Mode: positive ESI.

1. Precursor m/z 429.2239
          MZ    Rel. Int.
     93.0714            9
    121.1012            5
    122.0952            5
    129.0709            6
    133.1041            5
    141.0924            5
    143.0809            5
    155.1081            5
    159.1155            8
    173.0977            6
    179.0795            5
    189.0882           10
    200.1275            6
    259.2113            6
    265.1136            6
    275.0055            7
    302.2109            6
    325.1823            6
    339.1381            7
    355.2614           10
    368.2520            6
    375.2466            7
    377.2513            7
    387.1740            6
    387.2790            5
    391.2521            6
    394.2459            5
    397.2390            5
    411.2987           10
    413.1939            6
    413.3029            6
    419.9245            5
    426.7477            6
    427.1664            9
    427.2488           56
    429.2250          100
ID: The ion is C23H34NaO6+. Another ion of the same compound would help confirm this. RT = 280 s

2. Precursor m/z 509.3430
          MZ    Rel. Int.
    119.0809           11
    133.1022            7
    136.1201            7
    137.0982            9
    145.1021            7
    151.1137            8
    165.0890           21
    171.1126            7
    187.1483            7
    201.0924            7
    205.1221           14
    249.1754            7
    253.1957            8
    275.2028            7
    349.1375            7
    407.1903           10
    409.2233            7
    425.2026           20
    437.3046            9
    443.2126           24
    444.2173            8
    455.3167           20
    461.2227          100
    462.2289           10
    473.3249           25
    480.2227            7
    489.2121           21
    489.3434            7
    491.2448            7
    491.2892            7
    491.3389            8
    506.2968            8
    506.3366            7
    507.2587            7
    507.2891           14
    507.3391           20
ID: Small ions: 171.1126 C8H15N2O2+, 119.0809 C4H11N2O2+. Formula: undetermined. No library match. RT = 287 s

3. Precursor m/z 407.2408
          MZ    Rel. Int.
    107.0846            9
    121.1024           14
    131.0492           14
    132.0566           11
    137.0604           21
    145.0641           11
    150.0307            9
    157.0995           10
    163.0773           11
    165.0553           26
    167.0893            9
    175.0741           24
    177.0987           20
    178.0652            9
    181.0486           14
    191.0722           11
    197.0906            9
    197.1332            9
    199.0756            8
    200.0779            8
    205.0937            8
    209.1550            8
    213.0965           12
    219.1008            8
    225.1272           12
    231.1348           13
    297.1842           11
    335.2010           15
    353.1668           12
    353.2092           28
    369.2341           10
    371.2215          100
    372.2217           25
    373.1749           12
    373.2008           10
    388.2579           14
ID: The ion is C23H35O6+. A better scan would help confirm this. RT = 281 s.
Annotated peaks: 107.0846 = C8H11+; 131.0492 = C9H7O+; 132.0566 = C9H8O+•; 137.0604 = C8H9O2+; 145.0641 = C10H9O+; 175.0741 = C11H11O2+; 181.0486 = C9H9O4+; 199.0756 = C13H11O2+; 219.1008 = C13H15O3+; 297.1842 = C20H25O2+; 335.2010 = C23H27O2+ (loss of H8O4); 353.2092 = C23H29O3+ (loss of 3 H2O); 371.2215 = C23H31O4+ (loss of 2 H2O); 373.2008 = C22H29O5+ (loss of CH6O)
Possible structures for C23H34O6 [M+H]+ (probability): 0.17 Strophanthidol, CC12CCC3C(CCC4(O)CC(O)CCC34CO)C1(O)CCC2C1=CC(=O)OC1; 0.05 Sporotricale, COc1cc(O)cc2c1C(=O)OC2CCCCCCCCCC(=O)CCC(C)O; 0.03 12beta-hydroxycoroglaucigenin, CC12C(O)CC3C(CCC4CC(O)CCC43CO)C1(O)CCC2C1=CC(=O)OC1; 0.75 something else

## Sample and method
Organism or sample type: Homo sapiens
Acquired on: maXis
Study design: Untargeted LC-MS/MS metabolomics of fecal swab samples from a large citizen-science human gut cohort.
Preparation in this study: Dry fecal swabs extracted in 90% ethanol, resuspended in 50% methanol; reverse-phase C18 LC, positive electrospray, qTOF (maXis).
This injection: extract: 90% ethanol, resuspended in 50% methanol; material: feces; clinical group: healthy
Study: AmericanGut3K dataset
Accession: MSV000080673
